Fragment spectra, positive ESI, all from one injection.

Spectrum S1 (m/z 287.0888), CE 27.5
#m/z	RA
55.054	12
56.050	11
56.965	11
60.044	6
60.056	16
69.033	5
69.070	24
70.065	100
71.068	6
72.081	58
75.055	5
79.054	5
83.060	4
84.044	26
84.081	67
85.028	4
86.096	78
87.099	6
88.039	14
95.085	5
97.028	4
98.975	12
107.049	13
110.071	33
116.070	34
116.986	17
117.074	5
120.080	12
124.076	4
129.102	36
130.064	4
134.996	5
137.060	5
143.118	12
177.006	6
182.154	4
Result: Fragments with one fitting formula: 143.118 C7H15N2O+, 129.102 C6H13N2O+, 120.080 C8H10N+, 116.070 C5H10NO2+, 110.071 C5H8N3+, 107.049 C7H7O+, 88.039 C3H6NO2+, 86.096 C5H12N+, 84.081 C5H10N+, 84.044 C4H6NO+, 72.081 C4H10N+, 70.065 C4H8N+, 69.070 C5H9+, 69.033 C4H5O+, 60.044 C2H6NO+, 56.050 C3H6N+, 55.054 C4H7+.

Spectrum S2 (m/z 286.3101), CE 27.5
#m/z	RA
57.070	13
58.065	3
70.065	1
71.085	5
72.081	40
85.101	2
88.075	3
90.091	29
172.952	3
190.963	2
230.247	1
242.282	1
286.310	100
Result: Ion C18H40NO+, likely [M]+ of C18H40NO; structure open. Likely class: Organonitrogen compounds. Estimated probability 0.83.
Ranked candidates for C18H40NO [M]+: 2-hydroxyethyl-dimethyl-tetradecylazanium, CCCCCCCCCCCCCC[N+](C)(C)CCO: 0.48; something else: 0.52
Peak formulas, by exact mass: 286.310 C18H40NO+ (precursor); 90.091 C4H12NO+; 88.075 C4H10NO+; 85.101 C6H13+; 72.081 C4H10N+; 71.085 C5H11+; 58.065 C3H8N+; 57.070 C4H9+

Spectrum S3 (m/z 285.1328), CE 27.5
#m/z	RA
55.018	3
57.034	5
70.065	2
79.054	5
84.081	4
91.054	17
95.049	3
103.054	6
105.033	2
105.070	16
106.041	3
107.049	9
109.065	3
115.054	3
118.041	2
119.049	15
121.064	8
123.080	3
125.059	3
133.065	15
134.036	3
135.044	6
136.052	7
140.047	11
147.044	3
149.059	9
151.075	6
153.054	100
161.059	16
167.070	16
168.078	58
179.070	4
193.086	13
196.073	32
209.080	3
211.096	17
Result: Ion C14H21O6+, likely [M+H]+ of C14H20O6; structure open. Estimated probability 0.89.
Peak formulas, by exact mass: 211.096 C11H15O4+; 196.073 C10H12O4+•; 193.086 C11H13O3+; 168.078 C9H12O3+•; 167.070 C9H11O3+; 153.054 C8H9O3+; 151.075 C9H11O2+; 149.059 C9H9O2+; 140.047 C7H8O3+•; 135.044 C8H7O2+; 133.065 C9H9O+; 121.064 C8H9O+; 119.049 C8H7O+; 107.049 C7H7O+; 105.070 C8H9+; 103.054 C8H7+; 91.054 C7H7+; 79.054 C6H7+; 57.034 C3H5O+

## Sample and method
Study organism: Manihot esculenta
Mass spectrometer: Q Exactive
Data set: Reference metabolome of Manihot esculenta, several tissues, redundant spectra removed
